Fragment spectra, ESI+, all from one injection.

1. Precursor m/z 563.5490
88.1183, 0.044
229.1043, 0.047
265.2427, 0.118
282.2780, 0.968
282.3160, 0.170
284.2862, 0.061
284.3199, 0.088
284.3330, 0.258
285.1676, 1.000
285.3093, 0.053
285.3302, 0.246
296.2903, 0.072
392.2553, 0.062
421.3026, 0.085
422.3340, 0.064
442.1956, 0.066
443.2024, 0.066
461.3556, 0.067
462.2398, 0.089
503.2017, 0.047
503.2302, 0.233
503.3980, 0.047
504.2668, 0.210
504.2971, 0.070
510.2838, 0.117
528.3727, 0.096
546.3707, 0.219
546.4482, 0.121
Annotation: Best ion formula, uncertain: C36H71N2O2+. This ion alone may not settle the call. RT 2.8 min.

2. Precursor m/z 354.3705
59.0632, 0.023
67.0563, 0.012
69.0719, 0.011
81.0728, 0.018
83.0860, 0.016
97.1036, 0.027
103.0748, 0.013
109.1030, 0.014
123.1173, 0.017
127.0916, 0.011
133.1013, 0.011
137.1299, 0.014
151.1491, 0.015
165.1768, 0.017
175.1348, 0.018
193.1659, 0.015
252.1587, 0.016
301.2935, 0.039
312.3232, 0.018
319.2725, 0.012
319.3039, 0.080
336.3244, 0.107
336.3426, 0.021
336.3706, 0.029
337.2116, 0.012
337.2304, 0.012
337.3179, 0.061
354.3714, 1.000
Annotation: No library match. No formula scored well. Mass differences fit C3H6 to 312.3232. Small ions: 133.1013 C10H13+, 123.1173 C9H15+, 83.0860 C6H11+. RT 2.8 min.

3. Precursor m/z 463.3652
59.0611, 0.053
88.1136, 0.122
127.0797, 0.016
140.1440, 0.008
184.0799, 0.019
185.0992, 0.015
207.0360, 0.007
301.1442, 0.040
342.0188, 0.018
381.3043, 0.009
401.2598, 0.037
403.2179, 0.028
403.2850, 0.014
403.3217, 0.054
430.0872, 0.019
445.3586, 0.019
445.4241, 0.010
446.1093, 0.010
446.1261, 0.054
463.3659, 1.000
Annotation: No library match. No formula scored well. Small ions: 140.1440 C9H18N+, 59.0611 C2H7N2+. RT 2.8 min.

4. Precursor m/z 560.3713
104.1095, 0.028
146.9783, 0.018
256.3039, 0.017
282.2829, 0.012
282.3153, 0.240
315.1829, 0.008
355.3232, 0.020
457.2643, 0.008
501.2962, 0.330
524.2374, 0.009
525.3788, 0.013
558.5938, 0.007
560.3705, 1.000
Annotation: Likely formula C27H56NO7P ([M+Na]+, ion C27H56NNaO7P+). Class: Glycerophospholipids. Confidence 0.89. RT 2.8 min.
Peak formulas, by exact mass: 560.3705: C27H56NNaO7P+ precursor; 501.2962: C24H47NaO7P+ (C3H9N lost); 282.3153: C19H40N+

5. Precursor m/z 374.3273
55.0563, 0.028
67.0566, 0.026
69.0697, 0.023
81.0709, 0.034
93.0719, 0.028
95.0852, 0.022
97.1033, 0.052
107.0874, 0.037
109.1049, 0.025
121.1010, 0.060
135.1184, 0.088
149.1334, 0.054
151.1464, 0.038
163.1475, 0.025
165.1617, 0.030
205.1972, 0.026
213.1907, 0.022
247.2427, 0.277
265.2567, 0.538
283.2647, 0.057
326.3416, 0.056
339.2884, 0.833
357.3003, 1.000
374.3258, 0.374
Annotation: Probably MG 18:1, C21H40O4, as [M+NH4]+. Confidence 0.90. RT 2.9 min.
Peak formulas, by exact mass: 374.3258: C21H44NO4+ precursor; 357.3003: C21H41O4+ (NH3 lost); 339.2884: C21H39O3+ (H2O + NH3 lost); 283.2647: C18H35O2+ (C3H9NO2 lost); 247.2427: C18H31+; 149.1334: C11H17+; 121.1010: C9H13+

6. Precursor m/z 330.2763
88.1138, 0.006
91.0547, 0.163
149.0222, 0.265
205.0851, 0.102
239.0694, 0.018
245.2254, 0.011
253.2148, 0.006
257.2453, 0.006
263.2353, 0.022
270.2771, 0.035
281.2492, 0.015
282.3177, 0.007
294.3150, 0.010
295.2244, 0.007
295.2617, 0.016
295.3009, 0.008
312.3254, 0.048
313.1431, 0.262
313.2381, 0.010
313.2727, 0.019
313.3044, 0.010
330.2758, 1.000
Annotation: Ion formula C20H37NNaO+; adduct and structure open. This ion alone may not settle the call. RT 2.9 min.

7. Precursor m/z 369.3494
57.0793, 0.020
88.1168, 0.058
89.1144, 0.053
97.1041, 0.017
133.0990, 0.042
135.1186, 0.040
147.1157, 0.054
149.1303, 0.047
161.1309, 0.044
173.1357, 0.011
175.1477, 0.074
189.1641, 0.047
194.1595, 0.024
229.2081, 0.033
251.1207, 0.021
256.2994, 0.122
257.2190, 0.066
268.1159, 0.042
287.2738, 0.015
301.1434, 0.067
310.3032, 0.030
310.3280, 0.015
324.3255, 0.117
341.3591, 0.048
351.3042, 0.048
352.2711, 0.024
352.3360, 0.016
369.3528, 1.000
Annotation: Best ion formula, uncertain: C27H45+. This scan alone may not settle the call. RT 3.0 min.

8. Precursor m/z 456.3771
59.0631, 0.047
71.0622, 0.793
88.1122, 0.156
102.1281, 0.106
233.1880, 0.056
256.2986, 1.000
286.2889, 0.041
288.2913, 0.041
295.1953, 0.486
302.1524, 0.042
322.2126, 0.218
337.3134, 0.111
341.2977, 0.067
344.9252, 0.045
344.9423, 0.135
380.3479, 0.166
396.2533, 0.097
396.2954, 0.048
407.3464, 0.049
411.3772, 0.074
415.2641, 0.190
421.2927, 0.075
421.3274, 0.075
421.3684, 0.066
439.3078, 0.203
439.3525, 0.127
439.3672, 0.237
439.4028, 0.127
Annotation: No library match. No formula scored well. Mass differences fit NH3 to 439.3525. Small ions: 102.1281 C6H16N+, 88.1122 C5H14N+. RT 3.0 min.

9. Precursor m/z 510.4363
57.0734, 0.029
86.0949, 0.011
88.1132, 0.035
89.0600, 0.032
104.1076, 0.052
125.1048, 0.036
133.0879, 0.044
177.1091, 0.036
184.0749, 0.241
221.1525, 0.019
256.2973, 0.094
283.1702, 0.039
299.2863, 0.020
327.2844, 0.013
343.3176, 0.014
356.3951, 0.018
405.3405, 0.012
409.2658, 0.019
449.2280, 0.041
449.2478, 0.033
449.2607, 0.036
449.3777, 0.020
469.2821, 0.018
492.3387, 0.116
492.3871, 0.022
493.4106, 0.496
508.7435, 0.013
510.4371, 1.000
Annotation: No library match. No formula scored well. Mass differences fit NH3 to 493.4106. Small ions: 104.1076 C5H14NO+, 89.0600 C4H9O2+. RT 3.0 min.

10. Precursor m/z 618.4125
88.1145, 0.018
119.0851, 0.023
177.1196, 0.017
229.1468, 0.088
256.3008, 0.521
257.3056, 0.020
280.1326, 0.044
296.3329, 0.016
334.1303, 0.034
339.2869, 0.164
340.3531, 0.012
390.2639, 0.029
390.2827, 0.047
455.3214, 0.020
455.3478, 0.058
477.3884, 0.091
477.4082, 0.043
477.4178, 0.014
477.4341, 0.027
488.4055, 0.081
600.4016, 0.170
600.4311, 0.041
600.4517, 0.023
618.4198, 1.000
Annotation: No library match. Formula candidates: C34H56N3O7+ (score 0.11, explains 81%). Mass differences fit H2O to 600.4016. RT 3.0 min.

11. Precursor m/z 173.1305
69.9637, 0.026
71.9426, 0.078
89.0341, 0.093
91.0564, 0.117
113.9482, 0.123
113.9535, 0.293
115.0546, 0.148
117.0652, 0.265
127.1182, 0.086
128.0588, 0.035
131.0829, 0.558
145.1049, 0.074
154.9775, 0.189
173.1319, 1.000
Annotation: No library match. No formula scored well. Mass differences fit C3H6 to 131.0829. RT 3.0 min.

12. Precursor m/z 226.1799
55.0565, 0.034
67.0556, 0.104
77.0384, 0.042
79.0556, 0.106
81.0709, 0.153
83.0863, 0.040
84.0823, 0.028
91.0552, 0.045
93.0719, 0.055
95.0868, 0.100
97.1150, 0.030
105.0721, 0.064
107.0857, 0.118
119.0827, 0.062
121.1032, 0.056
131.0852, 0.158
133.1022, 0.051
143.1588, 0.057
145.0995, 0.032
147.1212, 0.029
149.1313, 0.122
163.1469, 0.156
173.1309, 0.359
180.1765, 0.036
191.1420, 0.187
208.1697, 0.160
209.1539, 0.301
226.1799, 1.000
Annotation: Ion formula C13H24NO2+; adduct and structure open. This scan alone may not settle the call. RT 3.0 min.

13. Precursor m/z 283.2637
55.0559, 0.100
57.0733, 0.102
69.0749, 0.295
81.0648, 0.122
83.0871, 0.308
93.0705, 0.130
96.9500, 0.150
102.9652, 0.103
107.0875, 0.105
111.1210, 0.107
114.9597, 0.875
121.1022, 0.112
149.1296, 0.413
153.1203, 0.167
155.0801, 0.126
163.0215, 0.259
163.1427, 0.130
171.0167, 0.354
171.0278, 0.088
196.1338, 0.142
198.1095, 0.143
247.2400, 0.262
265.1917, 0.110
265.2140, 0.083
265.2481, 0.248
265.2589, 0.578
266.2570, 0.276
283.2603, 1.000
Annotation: Ion formula C18H35O2+; adduct and structure open. This scan alone may not settle the call. RT 3.1 min.

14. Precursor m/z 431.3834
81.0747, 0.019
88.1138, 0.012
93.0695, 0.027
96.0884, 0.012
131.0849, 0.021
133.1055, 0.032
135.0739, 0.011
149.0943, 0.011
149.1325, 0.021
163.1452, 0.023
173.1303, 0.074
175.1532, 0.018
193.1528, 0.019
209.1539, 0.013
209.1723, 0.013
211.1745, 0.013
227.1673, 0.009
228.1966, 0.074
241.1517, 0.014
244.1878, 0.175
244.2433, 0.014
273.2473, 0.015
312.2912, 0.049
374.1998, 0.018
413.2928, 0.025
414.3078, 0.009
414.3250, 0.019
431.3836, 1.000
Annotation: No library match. No formula scored well. Small ions: 149.1325 C11H17+, 131.0849 C10H11+, 93.0695 C7H9+. RT 3.1 min.

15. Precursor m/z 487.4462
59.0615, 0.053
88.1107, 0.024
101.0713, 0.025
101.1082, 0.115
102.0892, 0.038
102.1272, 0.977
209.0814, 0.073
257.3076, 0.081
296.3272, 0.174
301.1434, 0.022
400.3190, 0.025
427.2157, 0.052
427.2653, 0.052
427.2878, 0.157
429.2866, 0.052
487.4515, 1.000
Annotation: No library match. Formula candidates: C28H59N2O4+ (score 0.28, explains 39%). Small ions: 102.1272 C6H16N+, 101.1082 C5H13N2+. RT 3.1 min.

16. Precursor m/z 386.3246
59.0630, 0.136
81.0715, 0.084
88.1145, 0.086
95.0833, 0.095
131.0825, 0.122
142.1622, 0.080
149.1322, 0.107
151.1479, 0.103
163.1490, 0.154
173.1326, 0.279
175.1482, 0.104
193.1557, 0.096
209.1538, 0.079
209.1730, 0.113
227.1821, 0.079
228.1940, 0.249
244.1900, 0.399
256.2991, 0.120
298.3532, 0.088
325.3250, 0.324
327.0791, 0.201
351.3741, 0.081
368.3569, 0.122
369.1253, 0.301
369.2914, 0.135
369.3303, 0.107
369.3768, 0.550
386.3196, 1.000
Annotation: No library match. No formula scored well. Small ions: 173.1326 C13H17+, 163.1490 C12H19+, 151.1479 C11H19+, 149.1322 C11H17+. RT 3.1 min.

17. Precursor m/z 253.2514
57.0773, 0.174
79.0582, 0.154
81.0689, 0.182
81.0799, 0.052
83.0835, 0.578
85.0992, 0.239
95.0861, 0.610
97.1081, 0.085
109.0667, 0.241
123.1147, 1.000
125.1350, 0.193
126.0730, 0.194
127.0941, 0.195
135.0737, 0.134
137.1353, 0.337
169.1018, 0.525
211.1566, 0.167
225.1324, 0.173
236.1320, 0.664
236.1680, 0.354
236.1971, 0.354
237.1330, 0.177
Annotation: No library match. No formula scored well. Small ions: 95.0861 C7H11+. RT 3.2 min.

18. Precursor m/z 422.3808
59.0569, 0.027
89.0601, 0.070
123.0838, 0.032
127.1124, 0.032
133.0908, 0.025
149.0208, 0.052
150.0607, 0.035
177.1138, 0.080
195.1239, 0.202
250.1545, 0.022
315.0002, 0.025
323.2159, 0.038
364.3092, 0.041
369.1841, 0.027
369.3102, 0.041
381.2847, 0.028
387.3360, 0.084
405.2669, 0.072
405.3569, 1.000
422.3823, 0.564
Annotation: Best ion formula, uncertain: C23H52NO5+. This scan alone may not settle the call. Confidence 0.70. RT 3.2 min.
Chance of each structure for C23H48O5 [M+NH4]+: 2-[2-[2-(2-pentadecoxyethoxy)ethoxy]ethoxy]ethanol, CCCCCCCCCCCCCCCOCCOCCOCCOCCO: 0.28; none of these: 0.72
Peak formulas, by exact mass: 422.3823: C23H52NO5+ precursor; 405.3569: C23H49O5+ (NH3 lost)

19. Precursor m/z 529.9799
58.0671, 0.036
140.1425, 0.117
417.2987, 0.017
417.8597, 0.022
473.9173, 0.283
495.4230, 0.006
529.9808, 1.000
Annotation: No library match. No formula scored well. Mass differences fit C4H8 to 473.9173. Small ions: 140.1425 C9H18N+. RT 3.2 min.

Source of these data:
Organism: Mus musculus
Material: dorsal root ganglia
Time: 24 weeks of age
Strain: C57BL/6
Treatment: high-fat diet
Project: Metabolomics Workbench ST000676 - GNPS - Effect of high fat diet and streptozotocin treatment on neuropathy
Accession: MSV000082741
